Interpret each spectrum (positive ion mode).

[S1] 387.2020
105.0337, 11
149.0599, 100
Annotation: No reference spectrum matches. Formula candidates: C19H31O8+ (88% of fragment height). Assuming C19H31O8+: fragment formulas: 149.0599 C9H9O2+, 105.0337 C7H5O+. RT = 6.6 min

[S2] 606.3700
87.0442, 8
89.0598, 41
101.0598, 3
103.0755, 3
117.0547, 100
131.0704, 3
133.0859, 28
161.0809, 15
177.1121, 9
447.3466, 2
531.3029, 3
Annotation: Tentative composition C26H56NO14+. Confidence 0.51. RT = 5.4 min.
Peaks:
- 177.1121 = C8H17O4+
- 161.0809 = C7H13O4+
- 133.0859 = C6H13O3+
- 117.0547 = C5H9O3+
- 89.0598 = C4H9O2+
- 87.0442 = C4H7O2+

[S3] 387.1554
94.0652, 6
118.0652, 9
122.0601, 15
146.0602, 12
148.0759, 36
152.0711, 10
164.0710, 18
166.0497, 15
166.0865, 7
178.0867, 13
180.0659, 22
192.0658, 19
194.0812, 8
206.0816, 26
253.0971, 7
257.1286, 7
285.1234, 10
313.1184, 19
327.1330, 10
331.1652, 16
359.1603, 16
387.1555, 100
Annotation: Likely formula C20H22N2O6 ([M+H]+, ion C20H23N2O6+). Confidence 0.76. RT = 6.5 min.
Peaks:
- 387.1555 = C20H23N2O6+ (precursor)
- 359.1603 = C19H23N2O5+ (loss of CO)
- 331.1652 = C18H23N2O4+ (loss of C2O2)
- 327.1330 = C18H19N2O4+ (loss of C2H4O2)
- 313.1184 = C17H17N2O4+ (loss of C3H6O2)
- 285.1234 = C16H17N2O3+
- 257.1286 = C15H17N2O2+
- 253.0971 = C15H13N2O2+
- 206.0816 = C11H12NO3+
- 194.0812 = C10H12NO3+
- 192.0658 = C10H10NO3+
- 180.0659 = C9H10NO3+
- 178.0867 = C10H12NO2+
- 166.0865 = C9H12NO2+
- 166.0497 = C8H8NO3+
- 164.0710 = C9H10NO2+
- 152.0711 = C8H10NO2+
- 148.0759 = C9H10NO+
- 146.0602 = C9H8NO+
- 122.0601 = C7H8NO+
- 118.0652 = C8H8N+
- 94.0652 = C6H8N+

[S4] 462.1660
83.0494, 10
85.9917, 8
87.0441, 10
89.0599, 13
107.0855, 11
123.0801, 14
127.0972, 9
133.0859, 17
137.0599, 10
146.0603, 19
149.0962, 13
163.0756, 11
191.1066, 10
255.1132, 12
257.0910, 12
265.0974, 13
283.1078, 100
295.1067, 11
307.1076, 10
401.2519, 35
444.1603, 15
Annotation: Likely formula C25H23N3O6 ([M+H]+, ion C25H24N3O6+). Confidence 0.72. RT = 6.1 min.
Peaks:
- 307.1076 = C18H15N2O3+
- 283.1078 = C16H15N2O3+
- 265.0974 = C16H13N2O2+
- 255.1132 = C15H15N2O2+
- 191.1066 = C12H15O2+
- 163.0756 = C10H11O2+
- 149.0962 = C10H13O+
- 146.0603 = C9H8NO+
- 137.0599 = C8H9O2+
- 123.0801 = C8H11O+
- 107.0855 = C8H11+
- 87.0441 = C4H7O2+
- 83.0494 = C5H7O+

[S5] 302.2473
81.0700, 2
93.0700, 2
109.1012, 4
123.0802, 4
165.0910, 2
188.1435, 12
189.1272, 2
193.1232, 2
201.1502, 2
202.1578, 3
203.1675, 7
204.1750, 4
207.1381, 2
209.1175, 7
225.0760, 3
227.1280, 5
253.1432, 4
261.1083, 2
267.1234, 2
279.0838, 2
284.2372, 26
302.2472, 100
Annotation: Tentative composition C20H32NO+. Confidence 0.90. RT = 6.8 min.
Peaks:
- 302.2472 = C20H32NO+ (precursor)
- 284.2372 = C20H30N+ (loss of H2O)
- 204.1750 = C14H22N+ (loss of C6H10O)
- 203.1675 = C14H21N+•
- 189.1272 = C13H17O+
- 188.1435 = C13H18N+
- 123.0802 = C8H11O+
- 109.1012 = C8H13+
- 93.0700 = C7H9+
- 81.0700 = C6H9+
Chance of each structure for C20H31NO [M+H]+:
- CC12CCC3C(CCC4CC(O)CCC43C)C1CCC2C#N: 18%
- CC12CC(O)C3C(CCC4CCCCC43C)C1CCC2C#N: 12%
- CC12CCC3C(CCC4(C)C(C#N)CCC34)C1CCC(O)C2: 6%
- not listed: 64%

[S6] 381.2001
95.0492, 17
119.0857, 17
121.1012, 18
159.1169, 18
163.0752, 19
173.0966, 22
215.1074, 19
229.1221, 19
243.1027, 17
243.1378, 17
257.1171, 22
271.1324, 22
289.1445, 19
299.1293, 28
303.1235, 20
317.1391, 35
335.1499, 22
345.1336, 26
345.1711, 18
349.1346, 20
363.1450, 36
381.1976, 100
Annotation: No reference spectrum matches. Formula: undetermined. By mass alone: 159.1169 C12H15+, 121.1012 C9H13+, 119.0857 C9H11+, 95.0492 C6H7O+. RT = 5.4 min

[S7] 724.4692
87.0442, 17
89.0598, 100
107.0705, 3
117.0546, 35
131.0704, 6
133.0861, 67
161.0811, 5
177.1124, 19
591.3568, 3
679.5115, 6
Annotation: Tentative composition C32H70NO16+. Confidence 0.59. RT = 5.5 min.
Peaks:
- 177.1124 = C8H17O4+
- 161.0811 = C7H13O4+
- 133.0861 = C6H13O3+
- 131.0704 = C6H11O3+
- 117.0546 = C5H9O3+
- 89.0598 = C4H9O2+
- 87.0442 = C4H7O2+
Chance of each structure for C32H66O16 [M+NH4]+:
- OCCOCCOCCOCCOCCOCCOCCOCCCCOCCOCCOCCOCCOCCOCCOCCO (in silico): 11%
- CCOCCOCCOCCOCCOCCOCCOCCOCCOCCOCCOCCOCCOCCOCCOCCO: 4%
- not listed: 85%

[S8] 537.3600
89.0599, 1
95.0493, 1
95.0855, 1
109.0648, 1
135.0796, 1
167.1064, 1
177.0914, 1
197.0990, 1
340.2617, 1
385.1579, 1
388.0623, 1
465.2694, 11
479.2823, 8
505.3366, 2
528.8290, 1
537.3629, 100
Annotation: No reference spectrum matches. Formula: undetermined. By mass alone: 109.0648 C7H9O+, 95.0855 C7H11+, 95.0493 C6H7O+, 89.0599 C4H9O2+. RT = 5.4 min

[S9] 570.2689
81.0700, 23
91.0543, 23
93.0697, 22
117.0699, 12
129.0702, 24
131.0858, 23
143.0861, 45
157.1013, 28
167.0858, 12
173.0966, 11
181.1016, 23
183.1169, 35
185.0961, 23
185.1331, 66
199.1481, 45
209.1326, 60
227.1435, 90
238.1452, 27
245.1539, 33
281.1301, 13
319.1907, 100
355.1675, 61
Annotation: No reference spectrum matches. Formula: undetermined. By mass alone: 157.1013 C12H13+, 143.0861 C11H11+, 131.0858 C10H11+, 129.0702 C10H9+, 117.0699 C9H9+, 93.0697 C7H9+, 91.0543 C7H7+, 81.0700 C6H9+. Commonly read as 91.0543 (benzyl or tropylium), though other structures fit. RT = 6.9 min

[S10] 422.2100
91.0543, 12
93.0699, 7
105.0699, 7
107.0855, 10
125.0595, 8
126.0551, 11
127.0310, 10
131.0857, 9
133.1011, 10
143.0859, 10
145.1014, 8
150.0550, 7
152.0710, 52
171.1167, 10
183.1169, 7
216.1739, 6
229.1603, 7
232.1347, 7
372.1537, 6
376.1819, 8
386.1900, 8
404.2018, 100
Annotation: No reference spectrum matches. Formula candidates: C29H28NO2+ (88% of fragment height). Assuming C29H28NO2+: main product ions: 404.2018 C29H26NO+, 386.1900 C29H24N+, 183.1169 C14H15+, 171.1167 C13H15+, 152.0710 C8H10NO2+, 150.0550 C8H8NO2+, 145.1014 C11H13+, 143.0859 C11H11+, 133.1011 C10H13+, 131.0857 C10H11+, 126.0551 C6H8NO2+, 125.0595 C7H9O2+, 107.0855 C8H11+, 105.0699 C8H9+, 93.0699 C7H9+, 91.0543 C7H7+. RT = 6.1 min

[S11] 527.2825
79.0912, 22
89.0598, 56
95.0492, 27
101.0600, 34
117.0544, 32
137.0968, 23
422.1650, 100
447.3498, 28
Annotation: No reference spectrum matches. Formula: undetermined. By mass alone: 137.0968 C9H13O+, 117.0544 C5H9O3+, 101.0600 C5H9O2+, 95.0492 C6H7O+, 89.0598 C4H9O2+. Commonly read as 89.0598 (polyethylene glycol unit), though other structures fit. RT = 6.9 min

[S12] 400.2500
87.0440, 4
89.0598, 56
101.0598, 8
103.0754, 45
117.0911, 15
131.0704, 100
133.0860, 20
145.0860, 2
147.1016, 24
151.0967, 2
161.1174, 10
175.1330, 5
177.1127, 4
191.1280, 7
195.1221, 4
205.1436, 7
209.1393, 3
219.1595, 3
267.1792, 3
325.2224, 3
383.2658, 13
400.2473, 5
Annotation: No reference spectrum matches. Formula: undetermined. By mass alone: 161.1174 C8H17O3+, 147.1016 C7H15O3+, 133.0860 C6H13O3+, 131.0704 C6H11O3+, 117.0911 C6H13O2+, 103.0754 C5H11O2+, 101.0598 C5H9O2+, 89.0598 C4H9O2+. Commonly read as 133.0860 (polyethylene glycol unit), 89.0598 (polyethylene glycol unit), though other structures fit. RT = 5.2 min

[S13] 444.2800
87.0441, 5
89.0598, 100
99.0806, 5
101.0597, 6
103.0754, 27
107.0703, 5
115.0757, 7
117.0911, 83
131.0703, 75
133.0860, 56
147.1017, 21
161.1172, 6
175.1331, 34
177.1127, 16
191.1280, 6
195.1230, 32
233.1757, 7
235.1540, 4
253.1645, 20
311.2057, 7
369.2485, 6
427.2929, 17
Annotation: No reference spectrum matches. Formula candidates: C19H42NO10+ (95% of fragment height). Top candidate: [M+NH4]+ of C19H38O10. Assuming C19H42NO10+: peaks explained: 369.2485 C17H37O8+, 311.2057 C14H31O7+, 253.1645 C11H25O6+, 235.1540 C11H23O5+, 233.1757 C12H25O4+, 195.1230 C8H19O5+, 191.1280 C9H19O4+, 177.1127 C8H17O4+, 175.1331 C9H19O3+, 161.1172 C8H17O3+, 147.1017 C7H15O3+, 133.0860 C6H13O3+, 131.0703 C6H11O3+, 117.0911 C6H13O2+, 115.0757 C6H11O2+, 107.0703 C4H11O3+, 103.0754 C5H11O2+, 101.0597 C5H9O2+, 99.0806 C6H11O+, 89.0598 C4H9O2+, 87.0441 C4H7O2+. RT = 5.5 min

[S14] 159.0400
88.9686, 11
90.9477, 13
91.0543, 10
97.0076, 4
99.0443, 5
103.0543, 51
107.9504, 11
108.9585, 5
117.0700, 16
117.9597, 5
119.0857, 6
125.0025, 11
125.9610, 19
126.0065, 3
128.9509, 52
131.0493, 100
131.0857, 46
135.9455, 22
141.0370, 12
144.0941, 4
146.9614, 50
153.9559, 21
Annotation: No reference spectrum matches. Formula: undetermined. By mass alone: 103.0543 C8H7+, 91.0543 C7H7+. RT = 5.3 min

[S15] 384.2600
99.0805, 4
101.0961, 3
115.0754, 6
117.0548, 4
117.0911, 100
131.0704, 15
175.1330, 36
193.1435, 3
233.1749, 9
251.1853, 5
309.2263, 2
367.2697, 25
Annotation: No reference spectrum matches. Formula candidates: C17H38NO8+ (89% of fragment height). By mass alone: 131.0704 C6H11O3+, 117.0911 C6H13O2+, 115.0754 C6H11O2+. RT = 6.2 min

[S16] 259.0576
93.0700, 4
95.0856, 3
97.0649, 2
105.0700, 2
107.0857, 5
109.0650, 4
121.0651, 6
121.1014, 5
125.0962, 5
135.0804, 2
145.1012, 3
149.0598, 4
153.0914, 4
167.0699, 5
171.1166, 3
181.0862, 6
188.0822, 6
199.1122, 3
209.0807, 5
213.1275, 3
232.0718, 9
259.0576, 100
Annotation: Tentative composition C12H12NaO5+. RT = 5.3 min

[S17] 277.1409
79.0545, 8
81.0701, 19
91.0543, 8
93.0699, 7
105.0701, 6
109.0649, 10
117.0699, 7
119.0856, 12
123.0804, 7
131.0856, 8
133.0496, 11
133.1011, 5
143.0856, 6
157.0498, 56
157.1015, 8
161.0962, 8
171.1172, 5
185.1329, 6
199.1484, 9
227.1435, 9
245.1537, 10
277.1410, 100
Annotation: Likely formula C14H22O4 ([M+Na]+, ion C14H22NaO4+). Confidence 0.72. RT = 6.8 min.
Peaks:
- 277.1410 = C14H22NaO4+ (precursor)
- 185.1329 = C14H17+ (loss of H5NaO4)
- 171.1172 = C13H15+
- 161.0962 = C11H13O+
- 157.1015 = C12H13+
- 157.0498 = C7H9O4+
- 143.0856 = C11H11+
- 133.1011 = C10H13+
- 133.0496 = C5H9O4+
- 131.0856 = C10H11+
- 123.0804 = C8H11O+
- 119.0856 = C9H11+
- 117.0699 = C9H9+
- 109.0649 = C7H9O+
- 105.0701 = C8H9+
- 93.0699 = C7H9+
- 91.0543 = C7H7+
- 81.0701 = C6H9+
- 79.0545 = C6H7+

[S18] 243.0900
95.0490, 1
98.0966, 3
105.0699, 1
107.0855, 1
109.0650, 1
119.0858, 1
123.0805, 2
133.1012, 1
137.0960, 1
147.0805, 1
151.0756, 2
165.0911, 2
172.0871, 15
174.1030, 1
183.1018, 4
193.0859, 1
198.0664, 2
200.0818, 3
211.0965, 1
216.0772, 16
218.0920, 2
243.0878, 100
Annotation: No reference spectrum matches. Formula: undetermined. By mass alone: 151.0756 C9H11O2+, 137.0960 C9H13O+, 133.1012 C10H13+, 123.0805 C8H11O+, 119.0858 C9H11+, 109.0650 C7H9O+, 107.0855 C8H11+, 105.0699 C8H9+, 98.0966 C6H12N+, 95.0490 C6H7O+. RT = 5.4 min

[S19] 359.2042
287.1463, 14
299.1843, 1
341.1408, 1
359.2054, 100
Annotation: Tentative composition C16H32NaO7+. Confidence 0.89. RT = 6.3 min.
Peaks:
- 359.2054 = C16H32NaO7+ (precursor)
- 299.1843 = C14H28NaO5+ (loss of C2H4O2)
- 287.1463 = C12H24NaO6+ (loss of C4H8O)

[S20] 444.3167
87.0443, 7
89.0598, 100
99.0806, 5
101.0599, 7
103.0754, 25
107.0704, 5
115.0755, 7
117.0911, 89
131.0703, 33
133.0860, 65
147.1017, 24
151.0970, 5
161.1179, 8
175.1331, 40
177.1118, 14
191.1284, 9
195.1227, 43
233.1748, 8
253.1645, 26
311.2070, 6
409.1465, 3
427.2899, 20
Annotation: Likely formula C20H42O9 ([M+NH4]+, ion C20H46NO9+). Likely class: Organooxygen compounds. Confidence 0.88. RT = 5.5 min.
Peaks:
- 427.2899 = C20H43O9+ (loss of NH3)
- 311.2070 = C14H31O7+
- 253.1645 = C11H25O6+
- 233.1748 = C12H25O4+
- 195.1227 = C8H19O5+
- 191.1284 = C9H19O4+
- 177.1118 = C8H17O4+
- 175.1331 = C9H19O3+
- 161.1179 = C8H17O3+
- 151.0970 = C6H15O4+
- 147.1017 = C7H15O3+
- 133.0860 = C6H13O3+
- 131.0703 = C6H11O3+
- 117.0911 = C6H13O2+
- 115.0755 = C6H11O2+
- 107.0704 = C4H11O3+
- 103.0754 = C5H11O2+
- 101.0599 = C5H9O2+
- 99.0806 = C6H11O+
- 89.0598 = C4H9O2+
- 87.0443 = C4H7O2+

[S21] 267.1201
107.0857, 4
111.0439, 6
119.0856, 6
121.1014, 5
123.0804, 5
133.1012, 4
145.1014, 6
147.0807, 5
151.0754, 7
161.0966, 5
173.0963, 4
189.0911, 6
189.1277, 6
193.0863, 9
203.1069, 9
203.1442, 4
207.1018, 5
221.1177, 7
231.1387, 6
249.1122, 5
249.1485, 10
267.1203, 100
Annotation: Composition C12H20NaO5+; not identified further. Another ion of the same compound would help confirm this. Confidence 0.95. RT = 6.5 min.
Peaks:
- 267.1203 = C12H20NaO5+ (precursor)
- 207.1018 = C12H15O3+ (loss of H5NaO2)
- 193.0863 = C11H13O3+ (loss of CH7NaO2)
- 189.0911 = C12H13O2+ (loss of H7NaO3)
- 173.0963 = C12H13O+ (loss of H7NaO4)
- 161.0966 = C11H13O+
- 151.0754 = C9H11O2+
- 147.0807 = C10H11O+
- 145.1014 = C11H13+
- 133.1012 = C10H13+
- 123.0804 = C8H11O+
- 121.1014 = C9H13+
- 119.0856 = C9H11+
- 111.0439 = C6H7O2+
- 107.0857 = C8H11+

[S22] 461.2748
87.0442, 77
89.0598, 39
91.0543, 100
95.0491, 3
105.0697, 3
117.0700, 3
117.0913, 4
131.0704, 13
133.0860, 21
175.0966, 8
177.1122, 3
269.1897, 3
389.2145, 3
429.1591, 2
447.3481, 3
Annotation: Likely formula C23H40O9 ([M+H]+, ion C23H41O9+). Likely class: Benzene and substituted derivatives. Confidence 0.84. RT = 6.8 min.
Peaks:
- 175.0966 = C8H15O4+
- 133.0860 = C6H13O3+
- 131.0704 = C6H11O3+
- 91.0543 = C7H7+
- 89.0598 = C4H9O2+
- 87.0442 = C4H7O2+
Chance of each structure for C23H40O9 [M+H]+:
- OCCOCCOCCOCCOCCOCCOCCOCCOCc1ccccc1: 45%
- OCCOCCOCCOCCOCCOCCOCCOCC(O)Cc1ccccc1: 4%
- not listed: 51%

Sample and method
Sample origin: Pseudo-nitzschia delicatissima
Mass spectrometer: Q-Exactive
Study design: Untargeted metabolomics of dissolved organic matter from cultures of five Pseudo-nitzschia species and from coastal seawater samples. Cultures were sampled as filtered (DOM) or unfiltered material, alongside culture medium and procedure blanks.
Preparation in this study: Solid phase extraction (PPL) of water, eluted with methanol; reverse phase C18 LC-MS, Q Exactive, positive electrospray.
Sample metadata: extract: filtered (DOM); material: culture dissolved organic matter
Title: Pseudonitzschia Metabolomes
Repository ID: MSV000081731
